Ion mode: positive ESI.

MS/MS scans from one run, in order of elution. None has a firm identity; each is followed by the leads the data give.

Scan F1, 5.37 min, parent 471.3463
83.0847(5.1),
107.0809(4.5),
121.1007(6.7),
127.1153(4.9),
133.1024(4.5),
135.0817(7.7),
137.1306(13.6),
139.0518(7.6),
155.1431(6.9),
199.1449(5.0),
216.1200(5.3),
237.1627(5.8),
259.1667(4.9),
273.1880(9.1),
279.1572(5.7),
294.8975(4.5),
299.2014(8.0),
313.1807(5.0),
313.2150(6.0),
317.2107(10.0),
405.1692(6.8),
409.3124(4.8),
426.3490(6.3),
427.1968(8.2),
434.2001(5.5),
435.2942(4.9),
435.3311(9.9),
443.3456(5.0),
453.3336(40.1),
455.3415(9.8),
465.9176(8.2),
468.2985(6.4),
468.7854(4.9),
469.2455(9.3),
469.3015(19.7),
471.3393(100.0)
Fragments with one fitting formula: 155.1431 C10H19O+, 121.1007 C9H13+, 107.0809 C3H11N2O2+. No confident formula. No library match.

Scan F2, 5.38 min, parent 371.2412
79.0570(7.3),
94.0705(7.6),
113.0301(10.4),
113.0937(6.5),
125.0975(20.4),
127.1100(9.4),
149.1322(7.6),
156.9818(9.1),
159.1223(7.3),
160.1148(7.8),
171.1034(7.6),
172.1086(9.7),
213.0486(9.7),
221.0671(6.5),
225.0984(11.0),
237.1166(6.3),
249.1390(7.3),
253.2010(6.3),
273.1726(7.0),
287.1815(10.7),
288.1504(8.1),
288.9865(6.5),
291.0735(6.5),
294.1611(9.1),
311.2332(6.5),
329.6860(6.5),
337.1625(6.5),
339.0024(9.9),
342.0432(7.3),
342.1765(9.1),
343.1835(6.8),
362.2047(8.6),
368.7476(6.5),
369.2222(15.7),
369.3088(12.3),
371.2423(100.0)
Tentative composition C20H35O6+. This scan alone may not settle the call.

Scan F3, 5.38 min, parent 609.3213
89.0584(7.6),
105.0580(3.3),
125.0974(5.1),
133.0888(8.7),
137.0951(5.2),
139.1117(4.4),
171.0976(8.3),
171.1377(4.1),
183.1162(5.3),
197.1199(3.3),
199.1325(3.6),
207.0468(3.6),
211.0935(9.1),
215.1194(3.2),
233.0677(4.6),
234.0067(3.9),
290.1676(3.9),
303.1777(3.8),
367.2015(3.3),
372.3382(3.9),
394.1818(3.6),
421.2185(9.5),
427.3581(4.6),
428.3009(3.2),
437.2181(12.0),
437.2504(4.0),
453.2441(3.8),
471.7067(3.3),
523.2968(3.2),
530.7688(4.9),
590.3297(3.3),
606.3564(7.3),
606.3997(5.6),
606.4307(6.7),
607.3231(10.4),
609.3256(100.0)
Tentative composition C30H50NaO11+. This ion alone may not settle the call.

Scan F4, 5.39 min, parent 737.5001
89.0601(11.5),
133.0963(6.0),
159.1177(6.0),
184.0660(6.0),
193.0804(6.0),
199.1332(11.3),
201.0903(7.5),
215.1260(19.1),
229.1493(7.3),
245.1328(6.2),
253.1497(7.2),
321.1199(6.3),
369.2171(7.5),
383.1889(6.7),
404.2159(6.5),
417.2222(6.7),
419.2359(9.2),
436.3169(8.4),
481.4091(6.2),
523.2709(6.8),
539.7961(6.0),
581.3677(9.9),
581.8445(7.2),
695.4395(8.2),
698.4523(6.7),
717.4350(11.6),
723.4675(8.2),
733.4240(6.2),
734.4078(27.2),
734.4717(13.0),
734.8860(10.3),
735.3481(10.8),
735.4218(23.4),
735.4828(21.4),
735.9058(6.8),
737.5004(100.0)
Tentative composition C36H74NaO13+. This ion alone may not settle the call.

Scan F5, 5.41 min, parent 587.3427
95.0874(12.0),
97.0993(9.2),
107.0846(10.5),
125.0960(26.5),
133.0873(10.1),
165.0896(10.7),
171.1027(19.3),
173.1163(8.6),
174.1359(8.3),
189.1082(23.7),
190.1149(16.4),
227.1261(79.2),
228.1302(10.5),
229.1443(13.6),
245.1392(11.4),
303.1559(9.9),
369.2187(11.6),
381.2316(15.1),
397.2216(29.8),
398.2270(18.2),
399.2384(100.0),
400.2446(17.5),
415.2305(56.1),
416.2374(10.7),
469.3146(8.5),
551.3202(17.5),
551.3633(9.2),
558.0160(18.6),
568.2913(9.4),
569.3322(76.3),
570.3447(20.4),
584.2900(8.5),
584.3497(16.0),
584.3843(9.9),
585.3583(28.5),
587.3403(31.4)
Tentative composition C30H51O11+. This scan alone may not settle the call. (p = 0.82).
Peak formulas, by exact mass: 587.3403 precursor; 569.3322 C30H49O10+; 551.3202 C30H47O9+; 469.3146 C26H45O7+; 415.2305 C21H35O8+; 399.2384 C21H35O7+; 397.2216 C21H33O7+; 245.1392 C12H21O5+; 229.1443 C12H21O4+; 173.1163 C9H17O3+; 125.0960 C8H13O+; 107.0846 C8H11+

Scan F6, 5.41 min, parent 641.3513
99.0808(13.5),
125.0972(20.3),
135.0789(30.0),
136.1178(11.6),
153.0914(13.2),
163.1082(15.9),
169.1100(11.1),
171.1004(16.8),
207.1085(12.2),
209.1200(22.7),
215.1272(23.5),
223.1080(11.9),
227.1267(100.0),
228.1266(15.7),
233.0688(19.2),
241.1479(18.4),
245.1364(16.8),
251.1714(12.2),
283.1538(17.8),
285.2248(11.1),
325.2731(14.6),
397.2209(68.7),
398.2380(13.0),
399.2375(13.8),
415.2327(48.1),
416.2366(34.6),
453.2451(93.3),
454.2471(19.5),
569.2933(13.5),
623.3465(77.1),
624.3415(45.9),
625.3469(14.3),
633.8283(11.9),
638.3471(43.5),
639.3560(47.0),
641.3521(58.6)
Fragments with one fitting formula: 153.0914 C9H13O2+, 99.0808 C6H11O+. No confident formula. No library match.

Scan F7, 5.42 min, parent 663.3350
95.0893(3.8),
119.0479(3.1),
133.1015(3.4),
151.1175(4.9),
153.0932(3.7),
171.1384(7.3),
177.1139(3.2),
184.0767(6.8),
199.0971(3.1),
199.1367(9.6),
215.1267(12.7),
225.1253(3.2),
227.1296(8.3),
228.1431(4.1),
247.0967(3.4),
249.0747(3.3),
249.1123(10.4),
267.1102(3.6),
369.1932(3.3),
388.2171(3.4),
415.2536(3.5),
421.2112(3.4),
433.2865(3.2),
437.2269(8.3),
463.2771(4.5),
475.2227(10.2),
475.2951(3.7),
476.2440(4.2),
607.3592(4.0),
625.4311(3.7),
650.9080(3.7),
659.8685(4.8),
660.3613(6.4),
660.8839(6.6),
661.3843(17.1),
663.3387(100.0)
Fragments with one fitting formula: 171.1384 C10H19O2+, 133.1015 C10H13+. No confident formula. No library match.

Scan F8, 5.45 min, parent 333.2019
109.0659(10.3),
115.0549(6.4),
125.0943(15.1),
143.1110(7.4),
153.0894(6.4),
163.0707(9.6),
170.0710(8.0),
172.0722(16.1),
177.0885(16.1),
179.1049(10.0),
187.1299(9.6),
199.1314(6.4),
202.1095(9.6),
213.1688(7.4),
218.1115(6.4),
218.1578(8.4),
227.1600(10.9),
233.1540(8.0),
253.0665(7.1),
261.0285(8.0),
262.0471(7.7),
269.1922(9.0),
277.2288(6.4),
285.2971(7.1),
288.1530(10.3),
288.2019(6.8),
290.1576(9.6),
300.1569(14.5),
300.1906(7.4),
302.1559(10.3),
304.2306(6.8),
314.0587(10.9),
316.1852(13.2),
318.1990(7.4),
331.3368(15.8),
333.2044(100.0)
Tentative composition C18H30NaO4+. This ion alone may not settle the call.
